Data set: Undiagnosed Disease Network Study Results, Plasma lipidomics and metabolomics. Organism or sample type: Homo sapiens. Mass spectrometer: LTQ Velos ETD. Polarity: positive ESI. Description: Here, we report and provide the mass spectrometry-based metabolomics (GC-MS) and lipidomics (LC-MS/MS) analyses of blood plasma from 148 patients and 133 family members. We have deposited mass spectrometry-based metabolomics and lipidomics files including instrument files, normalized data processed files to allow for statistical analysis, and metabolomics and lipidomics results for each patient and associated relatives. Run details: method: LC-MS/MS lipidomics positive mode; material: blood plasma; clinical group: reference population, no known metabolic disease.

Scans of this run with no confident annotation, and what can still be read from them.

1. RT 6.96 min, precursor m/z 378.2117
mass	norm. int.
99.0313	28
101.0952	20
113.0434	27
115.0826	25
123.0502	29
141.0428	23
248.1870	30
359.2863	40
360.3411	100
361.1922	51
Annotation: Best ion formula, uncertain: C17H32NO8+. A better scan would help confirm this. Some main peaks are unassigned, so the spectrum may be mixed.

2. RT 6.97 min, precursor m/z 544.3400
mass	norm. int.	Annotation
104.1067	59	C5H14NO+
105.1100	6
146.9812	4
184.0731	100	C5H15NO4P+
258.1107	3
483.2475	3
484.2510	30
485.2531	43
526.3276	5	C28H49NO6P+ (H2O lost)
544.3384	13	C28H51NO7P+ (precursor)
Annotation: Likely the lipid LPC 20:4 (C28H50NO7P, [M+H]+).

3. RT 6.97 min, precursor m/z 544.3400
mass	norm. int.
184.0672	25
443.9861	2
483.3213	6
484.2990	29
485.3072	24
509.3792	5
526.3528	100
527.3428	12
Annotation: Best ion formula, uncertain: C28H51NO7P+. A better scan would help confirm this. Some main peaks are unassigned, so the spectrum may be mixed.

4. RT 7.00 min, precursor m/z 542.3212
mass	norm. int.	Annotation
104.1067	41	C5H14NO+
146.9817	10	C2H5NaO4P+
337.2735	5	C21H37O3+
483.2478	100	C23H41NaO7P+ (C3H9N lost)
542.3260	5	C26H50NNaO7P+ (precursor)
Annotation: Ion C26H50NNaO7P+, likely [M+Na]+ of C26H50NO7P; structure open. Likely class: Glycerophospholipids.

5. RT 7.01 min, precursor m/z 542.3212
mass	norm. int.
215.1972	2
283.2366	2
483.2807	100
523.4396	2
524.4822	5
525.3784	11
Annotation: Composition C26H50NNaO7P+; not identified further. A better scan would help confirm this.

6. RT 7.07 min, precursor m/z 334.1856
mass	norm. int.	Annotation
97.0646	41	C6H9O+
99.0437	26	C5H7O2+
101.0597	27	C5H9O2+
113.0595	28	C6H9O2+
119.0853	100	C9H11+
120.0886	74
123.0808	24	C8H11O+
169.0859	31	C9H13O3+
213.2408	25
215.1270	38	C11H19O4+
Annotation: Ion C15H28NO7+, likely [M+NH4]+ of C15H24O7; structure open. A better scan would help confirm this.

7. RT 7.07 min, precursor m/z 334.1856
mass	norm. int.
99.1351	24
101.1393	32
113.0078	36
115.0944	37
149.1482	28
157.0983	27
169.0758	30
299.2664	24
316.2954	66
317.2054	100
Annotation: Composition C15H28NO7+; not identified further. A better scan would help confirm this.

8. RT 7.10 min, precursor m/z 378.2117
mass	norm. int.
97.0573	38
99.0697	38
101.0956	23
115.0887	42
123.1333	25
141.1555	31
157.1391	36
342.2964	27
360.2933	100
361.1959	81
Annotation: Best ion formula, uncertain: C17H32NO8+. A better scan would help confirm this. Some main peaks are unassigned, so the spectrum may be mixed.

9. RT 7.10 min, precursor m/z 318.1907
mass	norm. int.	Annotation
95.0852	7	C7H11+
97.0645	34	C6H9O+
99.0437	100	C5H7O2+
101.0593	13	C5H9O2+
111.0441	5	C6H7O2+
113.0594	9	C6H9O2+
115.0752	32	C6H11O2+
123.0803	9	C8H11O+
141.0909	7	C8H13O2+
157.0858	40	C8H13O3+
Annotation: Ion C15H28NO6+, likely [M+NH4]+ of C15H24O6; structure open.
Ranked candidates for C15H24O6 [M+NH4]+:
  CC=COC1C(C2COC(C)(C)O2)OC2OC(C)(C)OC21, p=0.11
  not listed, p=0.89

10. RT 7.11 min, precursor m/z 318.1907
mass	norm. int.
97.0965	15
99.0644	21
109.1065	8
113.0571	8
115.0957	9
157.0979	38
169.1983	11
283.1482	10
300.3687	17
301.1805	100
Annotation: Composition C15H28NO6+; not identified further. A better scan would help confirm this. Some main peaks are unassigned, so the spectrum may be mixed.

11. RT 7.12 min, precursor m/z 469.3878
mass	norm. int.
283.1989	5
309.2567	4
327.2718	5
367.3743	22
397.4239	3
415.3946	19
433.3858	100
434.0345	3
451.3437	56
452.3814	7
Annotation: Best ion formula, uncertain: C28H53O5+. A better scan would help confirm this.

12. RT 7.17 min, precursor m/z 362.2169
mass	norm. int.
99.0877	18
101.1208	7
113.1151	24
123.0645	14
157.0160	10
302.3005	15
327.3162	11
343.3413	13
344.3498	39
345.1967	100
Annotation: Composition C17H32NO7+; not identified further. A better scan would help confirm this. Some main peaks are unassigned, so the spectrum may be mixed.

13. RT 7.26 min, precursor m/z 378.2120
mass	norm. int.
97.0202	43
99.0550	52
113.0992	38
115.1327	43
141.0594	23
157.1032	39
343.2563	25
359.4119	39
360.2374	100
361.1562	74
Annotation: By mass alone: 99.0550 C4H7N2O+.

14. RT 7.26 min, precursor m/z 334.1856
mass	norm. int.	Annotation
97.0644	96	C6H9O+
99.0438	77	C5H7O2+
101.0593	68	C5H9O2+
111.0445	37	C6H7O2+
113.0593	40	C6H9O2+
115.0752	66	C6H11O2+
131.0694	56	C6H11O3+
169.0859	46	C9H13O3+
215.1275	100	C11H19O4+
241.2724	42
Annotation: Ion C15H28NO7+, likely [M+NH4]+ of C15H24O7; structure open. A better scan would help confirm this.

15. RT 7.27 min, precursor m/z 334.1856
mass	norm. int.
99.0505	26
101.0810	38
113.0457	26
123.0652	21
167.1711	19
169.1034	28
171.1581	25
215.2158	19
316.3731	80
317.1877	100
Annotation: Best ion formula, uncertain: C15H28NO7+. A better scan would help confirm this. Some main peaks are unassigned, so the spectrum may be mixed.
